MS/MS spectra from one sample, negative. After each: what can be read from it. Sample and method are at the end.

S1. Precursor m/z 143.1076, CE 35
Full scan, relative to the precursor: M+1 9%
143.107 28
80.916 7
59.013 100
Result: C8H15O2-; most likely C8H16O2 as [M-H]-. No structure assigned. Estimated probability 0.89. Eluted at 17.9 min.
Peak formulas, by exact mass: 59.013: C2H3O2- (loss of C6H12); 143.107: precursor
Candidates for C8H16O2 [M-H]-, with the chance of each: 0.25 Hexyl acetate, CCCCCCOC(C)=O; 0.75 other

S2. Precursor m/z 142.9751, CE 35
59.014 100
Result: Best ion formula, uncertain: C2H4ClO5-. Another ion of the same compound would help confirm this. Estimated probability 0.82. The spectrum may be mixed. Eluted at 17.8 min.

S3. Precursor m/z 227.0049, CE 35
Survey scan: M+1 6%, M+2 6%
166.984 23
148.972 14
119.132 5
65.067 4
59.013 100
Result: Neutral losses: C2H4O2 to 166.984. Tentative formulas, best first: C6H11O5S2- 0.15. Eluted at 18.0 min.

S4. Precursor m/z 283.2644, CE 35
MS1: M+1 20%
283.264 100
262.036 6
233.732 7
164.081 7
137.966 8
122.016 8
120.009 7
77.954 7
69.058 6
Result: Best ion formula, uncertain: C18H35O2-. Eluted at 17.8 min.

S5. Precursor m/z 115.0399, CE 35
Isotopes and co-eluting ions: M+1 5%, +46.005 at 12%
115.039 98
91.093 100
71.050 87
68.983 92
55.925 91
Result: C5H7O3-; most likely C5H8O3 as [M-H]-. No structure assigned. Much of the strong signal is not assigned to this ion. Eluted at 17.9 min.

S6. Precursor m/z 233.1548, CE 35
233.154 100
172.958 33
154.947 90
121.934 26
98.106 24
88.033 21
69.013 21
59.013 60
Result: Best ion formula, uncertain: C15H21O2-. This scan alone may not settle the call. Much of the strong signal is not assigned to this ion. Eluted at 17.9 min.

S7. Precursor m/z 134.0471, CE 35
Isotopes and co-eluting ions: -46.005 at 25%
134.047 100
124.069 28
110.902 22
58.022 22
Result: Best ion formula, uncertain: C5H4N5-. This scan alone may not settle the call. Eluted at 17.8 min.

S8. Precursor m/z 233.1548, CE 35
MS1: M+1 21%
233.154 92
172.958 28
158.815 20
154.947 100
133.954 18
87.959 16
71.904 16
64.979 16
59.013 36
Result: Best ion formula, uncertain: C15H21O2-. This scan alone may not settle the call. Much of the strong signal is not assigned to this ion. Eluted at 17.8 min.

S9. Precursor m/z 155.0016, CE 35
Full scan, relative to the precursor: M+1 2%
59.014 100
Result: Best ion formula, uncertain: C3H7O5S-. The call may need more than this one scan. Estimated probability 0.84. Eluted at 17.9 min.
Peak formulas, by exact mass: 59.014: C2H3O2- (loss of CH4O3S)
Candidates for C3H8O5S [M-H]-, with the chance of each: 0.45 LLQ, O=S(=O)(O)CC(O)CO; 0.03 2,2-dihydroxypropane-1-sulfonic acid, CC(O)(O)CS(=O)(=O)O; 0.52 other

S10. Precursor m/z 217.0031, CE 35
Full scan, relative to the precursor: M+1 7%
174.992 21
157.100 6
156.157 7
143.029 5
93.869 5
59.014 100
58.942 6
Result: Neutral losses: C2H2O to 174.992. Tentative formulas, best first: C4H11O6P2- 0.28; C5H5N4O4S- 0.09. Eluted at 17.9 min.

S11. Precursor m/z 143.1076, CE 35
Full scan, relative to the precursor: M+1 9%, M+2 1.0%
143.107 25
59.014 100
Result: C8H15O2-; most likely C8H16O2 as [M-H]-. No structure assigned. Estimated probability 0.88. Eluted at 17.8 min.
Peak formulas, by exact mass: 59.014: C2H3O2- (loss of C6H12); 143.107: precursor
Candidates for C8H16O2 [M-H]-, with the chance of each: 0.25 Hexyl acetate, CCCCCCOC(C)=O; 0.75 other

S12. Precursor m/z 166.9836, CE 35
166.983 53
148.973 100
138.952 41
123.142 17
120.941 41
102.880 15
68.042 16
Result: Likely iron adduct ion: FeC3H11O2S-. Estimated probability 0.82. Eluted at 18.0 min.

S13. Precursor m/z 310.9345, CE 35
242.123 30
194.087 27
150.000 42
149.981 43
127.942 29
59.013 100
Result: Best ion formula, uncertain: C13H5Cl2O3S-. Eluted at 17.7 min.

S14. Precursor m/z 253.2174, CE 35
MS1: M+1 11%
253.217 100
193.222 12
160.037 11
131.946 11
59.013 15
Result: Best ion formula, uncertain: C16H29O2-. Eluted at 17.7 min.

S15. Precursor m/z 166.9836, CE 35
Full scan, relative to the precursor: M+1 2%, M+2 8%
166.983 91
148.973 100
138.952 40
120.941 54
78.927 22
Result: Likely inorganic or metal-containing ion. Estimated probability 0.65. Eluted at 17.9 min.

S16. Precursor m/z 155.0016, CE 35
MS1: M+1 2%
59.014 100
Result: Best ion formula, uncertain: C3H7O5S-. The call may need more than this one scan. Estimated probability 0.84. Eluted at 17.8 min.
Peak formulas, by exact mass: 59.014: C2H3O2- (loss of CH4O3S)
Candidates for C3H8O5S [M-H]-, with the chance of each: 0.45 LLQ, O=S(=O)(O)CC(O)CO; 0.03 2,2-dihydroxypropane-1-sulfonic acid, CC(O)(O)CS(=O)(=O)O; 0.52 other

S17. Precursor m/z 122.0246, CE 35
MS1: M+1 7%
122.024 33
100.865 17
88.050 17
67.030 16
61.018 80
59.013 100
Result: Ion formula C6H4NO2-; adduct and structure open. This scan alone may not settle the call. Eluted at 17.9 min.

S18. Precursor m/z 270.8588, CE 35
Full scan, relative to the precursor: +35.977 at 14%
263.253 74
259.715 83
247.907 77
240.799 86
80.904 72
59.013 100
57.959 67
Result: Likely inorganic or metal-containing ion. Estimated probability 0.65. Eluted at 17.9 min.

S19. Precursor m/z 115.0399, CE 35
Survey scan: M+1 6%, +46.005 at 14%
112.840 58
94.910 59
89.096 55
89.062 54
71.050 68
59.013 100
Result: C5H7O3-; most likely C5H8O3 as [M-H]-. No structure assigned. Much of the strong signal is not assigned to this ion. Eluted at 17.7 min.

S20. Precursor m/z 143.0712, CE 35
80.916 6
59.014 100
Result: C7H11O3-; most likely C7H12O3 as [M-H]-. No structure assigned. Estimated probability 0.84. The spectrum may be mixed. Eluted at 17.7 min.
Peak formulas, by exact mass: 59.014: C2H3O2- (loss of C5H8O)

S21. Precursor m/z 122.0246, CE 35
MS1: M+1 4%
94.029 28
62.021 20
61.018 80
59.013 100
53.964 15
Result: C6H4NO2-; most likely C6H5NO2 as [M-H]-. No structure assigned. Eluted at 17.8 min.

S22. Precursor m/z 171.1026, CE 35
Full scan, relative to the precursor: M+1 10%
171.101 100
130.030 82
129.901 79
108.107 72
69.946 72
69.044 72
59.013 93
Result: Best ion formula, uncertain: C9H15O3-. Much of the strong signal is not assigned to this ion. Eluted at 17.8 min.

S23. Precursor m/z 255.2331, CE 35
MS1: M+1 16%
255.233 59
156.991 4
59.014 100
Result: C16H31O2-; most likely C16H32O2 as [M-H]-. No structure assigned. Estimated probability 0.73. Eluted at 17.9 min.
Peak formulas, by exact mass: 59.014: C2H3O2-; 255.233: precursor
Candidates for C16H32O2 [M-H]-, with the chance of each: 0.25 Tetradecyl acetate, CCCCCCCCCCCCCCOC(C)=O; 0.04 tetradecan-2-yl acetate, CCCCCCCCCCCCC(C)OC(C)=O; 0.03 tetradecan-6-yl acetate, CCCCCCCCC(CCCCC)OC(C)=O; 0.03 tetradecan-7-yl acetate, CCCCCCCC(CCCCCC)OC(C)=O; 0.65 other

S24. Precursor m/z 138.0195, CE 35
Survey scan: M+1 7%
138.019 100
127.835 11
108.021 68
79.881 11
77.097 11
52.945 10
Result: Ion formula C6H4NO3-; adduct and structure open. Eluted at 17.8 min.

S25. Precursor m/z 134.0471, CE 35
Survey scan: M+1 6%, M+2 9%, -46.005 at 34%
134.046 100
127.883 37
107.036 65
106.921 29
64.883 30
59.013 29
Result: Ion formula C5H4N5-; adduct and structure open. Eluted at 17.7 min.

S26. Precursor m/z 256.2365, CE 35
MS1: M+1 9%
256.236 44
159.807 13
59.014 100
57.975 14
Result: Ion formula C16H31O2-; adduct and structure open. The selected precursor is its M+1 isotope peak. Estimated probability 0.98. Eluted at 17.8 min.

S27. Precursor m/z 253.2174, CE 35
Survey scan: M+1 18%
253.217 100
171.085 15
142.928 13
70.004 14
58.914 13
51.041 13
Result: Best ion formula, uncertain: C16H29O2-. Eluted at 17.8 min.

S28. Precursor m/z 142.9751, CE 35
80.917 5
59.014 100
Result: Best ion formula, uncertain: C2H4ClO5-. Another ion of the same compound would help confirm this. Estimated probability 0.75. The spectrum may be mixed. Eluted at 17.7 min.

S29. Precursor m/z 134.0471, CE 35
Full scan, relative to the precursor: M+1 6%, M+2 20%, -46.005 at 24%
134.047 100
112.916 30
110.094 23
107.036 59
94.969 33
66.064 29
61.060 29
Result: Ion formula C5H4N5-; adduct and structure open. Eluted at 17.9 min.

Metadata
Organism or sample type: Vibrio cholerae
Instrument: Thermo Fusion Orbitrap
Method: hilic neg
Material: bacterial cells
Strain: N16961 background
Study: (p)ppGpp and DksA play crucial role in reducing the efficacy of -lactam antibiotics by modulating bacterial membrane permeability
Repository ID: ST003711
